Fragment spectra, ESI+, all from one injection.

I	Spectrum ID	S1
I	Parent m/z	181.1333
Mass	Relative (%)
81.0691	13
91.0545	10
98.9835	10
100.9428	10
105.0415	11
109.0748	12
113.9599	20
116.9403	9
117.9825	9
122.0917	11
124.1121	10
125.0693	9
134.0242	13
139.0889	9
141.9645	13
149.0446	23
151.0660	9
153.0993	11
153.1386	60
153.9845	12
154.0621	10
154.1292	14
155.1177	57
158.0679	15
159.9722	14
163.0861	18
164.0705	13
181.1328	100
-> Fragment formulas: 155.1177 C8H15N2O+, 153.1386 C9H17N2+, 109.0748 C6H9N2+, 81.0691 C6H9+. C10H17N2O+; most likely C10H16N2O as [M+H]+. No structure assigned. Retention time: 11.4 min.

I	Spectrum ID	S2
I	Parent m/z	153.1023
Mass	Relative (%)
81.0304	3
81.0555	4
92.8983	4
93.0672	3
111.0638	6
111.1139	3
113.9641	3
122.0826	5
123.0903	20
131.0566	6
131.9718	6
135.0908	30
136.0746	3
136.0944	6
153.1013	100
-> C8H13N2O+; most likely C8H12N2O as [M+H]+. No structure assigned. A better scan would help confirm this. Confidence 0.89. Retention time: 11.4 min.

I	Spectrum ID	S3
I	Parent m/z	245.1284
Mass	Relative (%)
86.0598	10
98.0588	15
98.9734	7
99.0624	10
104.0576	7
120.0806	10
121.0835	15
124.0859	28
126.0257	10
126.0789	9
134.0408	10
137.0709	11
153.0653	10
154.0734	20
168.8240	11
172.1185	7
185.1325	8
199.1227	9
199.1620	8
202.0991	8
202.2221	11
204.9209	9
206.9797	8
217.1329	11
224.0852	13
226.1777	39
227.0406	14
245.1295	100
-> Assigned ions: 217.1329 C13H17N2O+, 153.0653 C7H9N2O2+, 137.0709 C7H9N2O+, 120.0806 C8H10N+, 98.0588 C5H8NO+, 86.0598 C4H8NO+. Tentative composition C14H17N2O2+. Retention time: 11.4 min.

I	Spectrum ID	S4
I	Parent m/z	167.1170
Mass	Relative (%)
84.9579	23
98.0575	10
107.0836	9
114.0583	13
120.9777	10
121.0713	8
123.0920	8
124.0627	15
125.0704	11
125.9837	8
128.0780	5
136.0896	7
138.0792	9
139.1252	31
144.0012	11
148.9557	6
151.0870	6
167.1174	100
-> Tentative composition C9H15N2O+. A better scan would help confirm this. Retention time: 11.5 min.

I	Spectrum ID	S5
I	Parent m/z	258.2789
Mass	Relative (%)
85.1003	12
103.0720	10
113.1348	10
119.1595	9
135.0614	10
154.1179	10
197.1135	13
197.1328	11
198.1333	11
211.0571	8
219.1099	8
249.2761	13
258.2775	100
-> Tentative composition C16H36NO+. A better scan would help confirm this. Retention time: 11.6 min.

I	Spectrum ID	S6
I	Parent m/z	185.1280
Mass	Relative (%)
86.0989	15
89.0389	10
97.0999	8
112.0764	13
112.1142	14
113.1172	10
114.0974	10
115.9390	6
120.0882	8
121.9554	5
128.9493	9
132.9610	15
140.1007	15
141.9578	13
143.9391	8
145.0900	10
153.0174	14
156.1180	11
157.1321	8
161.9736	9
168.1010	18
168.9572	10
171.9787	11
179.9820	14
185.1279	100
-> Tentative composition C9H17N2O2+. A better scan would help confirm this. Retention time: 11.6 min.

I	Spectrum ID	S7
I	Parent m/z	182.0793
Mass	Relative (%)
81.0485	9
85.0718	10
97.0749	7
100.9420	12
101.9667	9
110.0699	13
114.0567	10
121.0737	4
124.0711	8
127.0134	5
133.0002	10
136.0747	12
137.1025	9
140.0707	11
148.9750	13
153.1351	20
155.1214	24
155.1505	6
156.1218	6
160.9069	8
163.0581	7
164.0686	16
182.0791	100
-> Tentative composition C9H12NO3+. A better scan would help confirm this. Retention time: 11.7 min.

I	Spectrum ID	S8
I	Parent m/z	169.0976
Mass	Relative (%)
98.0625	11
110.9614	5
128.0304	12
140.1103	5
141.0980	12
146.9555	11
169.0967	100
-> Composition C8H13N2O2+; not identified further. A better scan would help confirm this. Retention time: 11.7 min.

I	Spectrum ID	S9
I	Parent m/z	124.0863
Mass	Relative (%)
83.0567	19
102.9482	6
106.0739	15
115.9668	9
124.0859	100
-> Composition C6H10N3+; not identified further. A better scan would help confirm this. Retention time: 12.0 min.

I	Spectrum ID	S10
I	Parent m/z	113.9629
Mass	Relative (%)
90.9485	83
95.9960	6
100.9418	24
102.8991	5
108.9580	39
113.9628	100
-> Likely iron adduct ion: FeC2H4NO+. A better scan would help confirm this. Confidence 0.94. Retention time: 12.2 min.

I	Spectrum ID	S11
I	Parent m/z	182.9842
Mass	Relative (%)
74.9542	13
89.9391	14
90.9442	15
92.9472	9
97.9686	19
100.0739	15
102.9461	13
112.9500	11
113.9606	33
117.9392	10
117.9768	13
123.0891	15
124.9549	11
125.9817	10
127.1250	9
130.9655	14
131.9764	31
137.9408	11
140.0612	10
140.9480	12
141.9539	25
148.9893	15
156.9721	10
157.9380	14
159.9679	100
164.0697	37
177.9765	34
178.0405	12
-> Reads as inorganic or metal-containing ion. A better scan would help confirm this. Confidence 0.77. Retention time: 12.3 min.

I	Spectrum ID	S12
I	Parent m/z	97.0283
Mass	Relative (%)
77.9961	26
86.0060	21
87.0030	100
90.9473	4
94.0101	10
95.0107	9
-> Tentative composition C5H5O2+. A better scan would help confirm this. Some main peaks are unassigned, so the spectrum may be mixed. Retention time: 12.3 min.

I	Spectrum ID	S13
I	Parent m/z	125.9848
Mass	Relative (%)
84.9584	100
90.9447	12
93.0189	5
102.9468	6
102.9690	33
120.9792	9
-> Likely calcium adduct ion: CaC3H4NO2+. Confidence 0.89. Retention time: 12.4 min.

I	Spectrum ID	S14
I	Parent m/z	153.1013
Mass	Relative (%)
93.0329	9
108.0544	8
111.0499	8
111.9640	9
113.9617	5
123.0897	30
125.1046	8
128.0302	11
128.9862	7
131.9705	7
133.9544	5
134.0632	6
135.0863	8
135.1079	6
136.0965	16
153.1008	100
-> Composition C8H13N2O+; not identified further. A better scan would help confirm this. Retention time: 12.5 min.

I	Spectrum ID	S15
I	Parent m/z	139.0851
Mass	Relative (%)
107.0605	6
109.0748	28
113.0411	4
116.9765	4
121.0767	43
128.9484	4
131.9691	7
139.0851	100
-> C7H11N2O+; most likely C7H10N2O as [M+H]+. No structure assigned. Confidence 0.81. Retention time: 12.5 min.

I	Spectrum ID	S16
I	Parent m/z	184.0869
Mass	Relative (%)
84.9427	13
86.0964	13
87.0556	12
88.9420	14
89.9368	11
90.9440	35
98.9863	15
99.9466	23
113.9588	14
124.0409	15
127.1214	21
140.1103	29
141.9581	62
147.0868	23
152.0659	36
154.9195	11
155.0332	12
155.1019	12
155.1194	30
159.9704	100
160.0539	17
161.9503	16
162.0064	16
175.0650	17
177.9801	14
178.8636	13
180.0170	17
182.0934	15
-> Reads as inorganic or metal-containing ion. A better scan would help confirm this. Confidence 0.78. Retention time: 12.6 min.

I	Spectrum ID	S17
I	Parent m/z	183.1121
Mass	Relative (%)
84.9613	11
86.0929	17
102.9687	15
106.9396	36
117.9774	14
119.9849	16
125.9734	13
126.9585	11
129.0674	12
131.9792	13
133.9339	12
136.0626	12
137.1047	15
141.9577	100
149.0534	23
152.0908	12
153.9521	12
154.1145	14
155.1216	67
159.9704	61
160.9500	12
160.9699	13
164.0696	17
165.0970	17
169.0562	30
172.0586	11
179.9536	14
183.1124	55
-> Tentative composition C9H15N2O2+. A better scan would help confirm this. Some main peaks are unassigned, so the spectrum may be mixed. Retention time: 12.7 min.

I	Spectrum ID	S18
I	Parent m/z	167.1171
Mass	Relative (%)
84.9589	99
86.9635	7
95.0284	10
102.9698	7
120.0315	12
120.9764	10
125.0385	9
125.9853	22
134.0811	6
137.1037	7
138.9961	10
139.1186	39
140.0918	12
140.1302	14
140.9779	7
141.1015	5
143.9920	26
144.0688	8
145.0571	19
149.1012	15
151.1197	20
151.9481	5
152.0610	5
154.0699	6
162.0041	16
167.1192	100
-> Tentative composition C9H15N2O+. A better scan would help confirm this. Some main peaks are unassigned, so the spectrum may be mixed. Retention time: 12.7 min.

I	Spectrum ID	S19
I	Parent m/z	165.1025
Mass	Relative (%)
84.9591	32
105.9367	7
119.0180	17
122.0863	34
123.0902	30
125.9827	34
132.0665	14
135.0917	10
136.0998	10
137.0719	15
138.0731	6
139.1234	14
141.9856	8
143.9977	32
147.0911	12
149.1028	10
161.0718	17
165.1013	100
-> Composition C9H13N2O+; not identified further. A better scan would help confirm this. Retention time: 12.9 min.

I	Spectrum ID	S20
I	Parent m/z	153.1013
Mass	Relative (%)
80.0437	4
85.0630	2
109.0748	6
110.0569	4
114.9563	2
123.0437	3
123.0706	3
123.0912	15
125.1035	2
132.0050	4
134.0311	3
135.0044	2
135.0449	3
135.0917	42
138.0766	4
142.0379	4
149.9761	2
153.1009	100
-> Fragment formulas: 135.0917 C8H11N2+, 123.0912 C7H11N2+, 109.0748 C6H9N2+. Tentative composition C8H13N2O+. Confidence 0.59. Retention time: 13.0 min.
Possible structures for C8H12N2O [M+H]+ (probability): 4,7-dimethyl-2,3,5,6-tetrahydrofuro[2,3-d]pyridazine, CC1=C2CCOC2=C(C)NN1 0.11 | 2-(2-prop-2-enyl-4,5-dihydroimidazol-1-yl)acetaldehyde, C=CCC1=NCCN1CC=O 0.04 | other 0.85

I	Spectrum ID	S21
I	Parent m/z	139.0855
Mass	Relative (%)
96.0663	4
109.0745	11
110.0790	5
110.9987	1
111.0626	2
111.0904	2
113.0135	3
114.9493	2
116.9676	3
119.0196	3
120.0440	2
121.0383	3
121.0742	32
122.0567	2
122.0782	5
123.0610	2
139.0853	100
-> C7H11N2O+; most likely C7H10N2O as [M+H]+. No structure assigned. A better scan would help confirm this. Confidence 0.79. Retention time: 13.0 min.

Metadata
Organism or sample type: Enterococcus faecalis
Mass spectrometer: maXis 4G
Study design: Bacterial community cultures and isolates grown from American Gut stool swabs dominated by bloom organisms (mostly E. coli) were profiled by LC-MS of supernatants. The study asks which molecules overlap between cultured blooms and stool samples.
Material: culture supernatant
Extract: solid-phase extraction, methanol eluate
Medium: tryptic soy broth
Dataset: AMG Bloom Attack
